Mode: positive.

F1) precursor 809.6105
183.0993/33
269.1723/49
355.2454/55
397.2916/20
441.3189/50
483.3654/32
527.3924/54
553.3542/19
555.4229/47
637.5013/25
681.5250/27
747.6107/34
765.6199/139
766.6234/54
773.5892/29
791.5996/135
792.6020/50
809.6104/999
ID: Ion formula probably C45H86NaO10+. It comes off at 5.2 min.
Annotated peaks: 183.0993 C8H16NaO3+; 269.1723 C13H26NaO4+; 355.2454 C18H36NaO5+; 397.2916 C21H42NaO5+; 441.3189 C23H46NaO6+; 483.3654 C26H52NaO6+; 527.3924 C28H56NaO7+; 555.4229 C30H60NaO7+; 637.5013 C36H70NaO7+; 747.6107 C44H84NaO7+; 765.6199 C44H86NaO8+; 791.5996 C45H84NaO9+; 809.6104 C45H86NaO10+ (precursor)

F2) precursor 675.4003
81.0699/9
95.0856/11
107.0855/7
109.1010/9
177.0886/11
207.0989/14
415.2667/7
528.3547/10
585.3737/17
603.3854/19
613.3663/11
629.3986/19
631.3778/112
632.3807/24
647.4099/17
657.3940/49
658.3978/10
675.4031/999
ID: Fragments with one fitting formula: 109.1010 C8H13+, 107.0855 C8H11+, 95.0856 C7H11+, 81.0699 C6H9+. It comes off at 5.3 min.

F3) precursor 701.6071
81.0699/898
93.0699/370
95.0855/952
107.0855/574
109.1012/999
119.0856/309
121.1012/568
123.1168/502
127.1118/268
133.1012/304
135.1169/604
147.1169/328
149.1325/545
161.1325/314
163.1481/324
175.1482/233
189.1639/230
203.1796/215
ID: Candidate ion formulas, none certain: C45H81O5+ (score 0.81, explains 100%). The first would be C45H80O5 as [M+H]+. Assuming C45H81O5+: fragments: 203.1796 C15H23+, 189.1639 C14H21+, 175.1482 C13H19+, 163.1481 C12H19+, 161.1325 C12H17+, 149.1325 C11H17+, 127.1118 C8H15O+, 119.0856 C9H11+, 109.1012 C8H13+, 107.0855 C8H11+, 95.0855 C7H11+, 93.0699 C7H9+, 81.0699 C6H9+. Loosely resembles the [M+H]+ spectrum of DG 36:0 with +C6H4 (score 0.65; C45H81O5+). It comes off at 5.3 min.

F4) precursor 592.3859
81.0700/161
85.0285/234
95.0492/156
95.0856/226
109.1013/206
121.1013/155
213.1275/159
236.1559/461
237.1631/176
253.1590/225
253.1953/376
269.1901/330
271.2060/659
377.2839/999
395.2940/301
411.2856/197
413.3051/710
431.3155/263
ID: Fragments with one fitting formula: 109.1013 C8H13+, 95.0856 C7H11+, 95.0492 C6H7O+, 85.0285 C4H5O2+, 81.0700 C6H9+. It comes off at 5.2 min.

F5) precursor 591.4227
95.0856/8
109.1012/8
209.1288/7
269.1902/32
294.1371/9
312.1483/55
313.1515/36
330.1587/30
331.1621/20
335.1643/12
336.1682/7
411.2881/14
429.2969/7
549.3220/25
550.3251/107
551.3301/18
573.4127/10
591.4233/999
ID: Fragments with one fitting formula: 109.1012 C8H13+, 95.0856 C7H11+. It comes off at 5.2 min.

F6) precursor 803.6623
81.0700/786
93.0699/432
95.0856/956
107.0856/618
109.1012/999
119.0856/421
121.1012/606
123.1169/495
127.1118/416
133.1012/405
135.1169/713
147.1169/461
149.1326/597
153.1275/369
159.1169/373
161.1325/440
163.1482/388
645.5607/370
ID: Fragments with one fitting formula: 163.1482 C12H19+, 161.1325 C12H17+, 159.1169 C12H15+, 153.1275 C10H17O+, 149.1326 C11H17+, 127.1118 C8H15O+, 119.0856 C9H11+, 109.1012 C8H13+, 107.0856 C8H11+, 95.0856 C7H11+, 93.0699 C7H9+, 81.0700 C6H9+. It comes off at 5.1 min.

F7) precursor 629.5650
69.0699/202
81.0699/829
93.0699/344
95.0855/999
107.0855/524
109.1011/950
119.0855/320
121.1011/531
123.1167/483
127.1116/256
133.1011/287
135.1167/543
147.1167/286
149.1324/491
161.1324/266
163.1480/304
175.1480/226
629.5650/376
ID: Candidate ion formulas, none certain: C45H73O+ (score 0.85, explains 100%). The first would be C45H72O as [M+H]+. Assuming C45H73O+: main product ions: 175.1480 C13H19+, 163.1480 C12H19+, 161.1324 C12H17+, 149.1324 C11H17+, 127.1116 C8H15O+, 119.0855 C9H11+, 109.1011 C8H13+, 107.0855 C8H11+, 95.0855 C7H11+, 93.0699 C7H9+, 81.0699 C6H9+, 69.0699 C5H9+. It comes off at 5.2 min.

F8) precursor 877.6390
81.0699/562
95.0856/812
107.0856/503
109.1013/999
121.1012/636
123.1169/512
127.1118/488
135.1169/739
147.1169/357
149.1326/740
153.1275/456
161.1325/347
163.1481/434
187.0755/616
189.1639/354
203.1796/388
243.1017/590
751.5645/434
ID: Ion formula probably C51H89O11+. It comes off at 5.2 min.
Annotated peaks: 81.0699 C6H9+; 95.0856 C7H11+; 107.0856 C8H11+; 109.1013 C8H13+; 127.1118 C8H15O+; 149.1326 C11H17+; 153.1275 C10H17O+; 161.1325 C12H17+; 163.1481 C12H19+; 187.0755 C12H11O2+; 189.1639 C14H21+; 203.1796 C15H23+; 243.1017 C15H15O3+

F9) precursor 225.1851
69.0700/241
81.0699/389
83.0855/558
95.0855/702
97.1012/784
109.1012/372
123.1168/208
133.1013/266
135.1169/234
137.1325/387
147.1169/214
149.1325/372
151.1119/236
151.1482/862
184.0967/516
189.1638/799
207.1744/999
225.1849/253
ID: Ion formula C14H25O2+; adduct and structure open. This scan alone may not settle the call. It comes off at 5.2 min.
Annotated peaks: 69.0700 C5H9+; 81.0699 C6H9+; 83.0855 C6H11+; 95.0855 C7H11+; 97.1012 C7H13+; 109.1012 C8H13+; 137.1325 C10H17+; 149.1325 C11H17+; 151.1119 C10H15O+; 151.1482 C11H19+; 189.1638 C14H21+; 207.1744 C14H23O+; 225.1849 C14H25O2+ (precursor)

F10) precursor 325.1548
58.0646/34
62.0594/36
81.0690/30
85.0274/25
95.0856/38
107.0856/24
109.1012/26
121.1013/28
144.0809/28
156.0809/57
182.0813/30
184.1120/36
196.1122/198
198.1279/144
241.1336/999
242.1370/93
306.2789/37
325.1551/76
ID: Tentatively Asperorydine F, CC(=O)CC(=O)N1C(=O)C2c3c[nH]c4cccc(c34)CC2C1(C)C (C19H20N2O3, [M+H]+). It comes off at 5.2 min.
Annotated peaks: 156.0809 C11H10N+; 196.1122 C14H14N+; 198.1279 C14H16N+; 241.1336 C15H17N2O+; 325.1551 C19H21N2O3+ (precursor)
Structure candidates for C19H20N2O3 [M+H]+, most likely first: 65% Asperorydine F, CC(=O)CC(=O)N1C(=O)C2c3c[nH]c4cccc(c34)CC2C1(C)C; 35% other

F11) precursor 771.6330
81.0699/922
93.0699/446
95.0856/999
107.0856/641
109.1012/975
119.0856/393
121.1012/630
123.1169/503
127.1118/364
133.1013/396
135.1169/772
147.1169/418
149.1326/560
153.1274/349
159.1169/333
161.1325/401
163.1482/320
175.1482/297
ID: Fragments with one fitting formula: 163.1482 C12H19+, 161.1325 C12H17+, 159.1169 C12H15+, 153.1274 C10H17O+, 149.1326 C11H17+, 127.1118 C8H15O+, 119.0856 C9H11+, 109.1012 C8H13+, 107.0856 C8H11+, 95.0856 C7H11+, 93.0699 C7H9+, 81.0699 C6H9+. It comes off at 5.2 min.

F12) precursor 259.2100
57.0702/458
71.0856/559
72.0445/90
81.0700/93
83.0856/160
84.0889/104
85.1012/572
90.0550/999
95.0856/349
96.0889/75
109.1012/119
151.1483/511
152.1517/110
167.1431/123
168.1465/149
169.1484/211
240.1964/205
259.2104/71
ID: Losses from the precursor: C3H9NO2 to 168.1465. Fragments with one fitting formula: 85.1012 C6H13+, 83.0856 C6H11+, 71.0856 C5H11+, 57.0702 C4H9+. It comes off at 5.2 min.

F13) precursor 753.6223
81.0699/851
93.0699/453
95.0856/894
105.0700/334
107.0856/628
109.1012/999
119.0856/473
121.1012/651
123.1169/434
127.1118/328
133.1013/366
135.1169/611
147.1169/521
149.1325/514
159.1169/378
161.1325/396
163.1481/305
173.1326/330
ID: Candidate ion formulas, none certain: C45H85O8+ (score 0.55, explains 96%); C43H86NaO8+ (score 0.12, explains 96%). The first would be C45H84O8 as [M+H]+. Assuming C45H85O8+: assigned ions: 173.1326 C13H17+, 163.1481 C12H19+, 161.1325 C12H17+, 159.1169 C12H15+, 149.1325 C11H17+, 127.1118 C8H15O+, 119.0856 C9H11+, 109.1012 C8H13+, 107.0856 C8H11+, 105.0700 C8H9+, 95.0856 C7H11+, 93.0699 C7H9+, 81.0699 C6H9+. It comes off at 5.1 min.

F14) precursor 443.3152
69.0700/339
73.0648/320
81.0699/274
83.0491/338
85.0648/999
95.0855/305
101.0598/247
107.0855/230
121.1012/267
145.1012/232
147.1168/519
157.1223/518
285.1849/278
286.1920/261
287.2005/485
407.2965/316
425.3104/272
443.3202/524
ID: Candidate ion formulas, none certain: C28H43O4+ (score 0.79, explains 91%). Assuming C28H43O4+: fragment formulas: 287.2005 C19H27O2+, 285.1849 C19H25O2+, 157.1223 C9H17O2+, 145.1012 C11H13+, 107.0855 C8H11+, 101.0598 C5H9O2+, 95.0855 C7H11+, 85.0648 C5H9O+, 83.0491 C5H7O+, 81.0699 C6H9+, 73.0648 C4H9O+, 69.0700 C5H9+. It comes off at 5.1 min.

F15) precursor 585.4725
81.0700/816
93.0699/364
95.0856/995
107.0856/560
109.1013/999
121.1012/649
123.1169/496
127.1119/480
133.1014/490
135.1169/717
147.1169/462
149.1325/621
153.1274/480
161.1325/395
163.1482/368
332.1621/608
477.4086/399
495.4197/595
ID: Fragments with one fitting formula: 163.1482 C12H19+, 161.1325 C12H17+, 153.1274 C10H17O+, 149.1325 C11H17+, 127.1119 C8H15O+, 109.1013 C8H13+, 107.0856 C8H11+, 95.0856 C7H11+, 93.0699 C7H9+, 81.0700 C6H9+. It comes off at 5.3 min.

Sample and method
Organism: Alternaria
Acquired on: Q Exactive
Material: fungal culture extract
Time: 3 weeks
Method: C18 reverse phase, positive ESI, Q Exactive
Extract: ethyl acetate
Study: Chemical and Genetic Fungal Diversity
Tags: LCMS, ALTERNARIA
Accession: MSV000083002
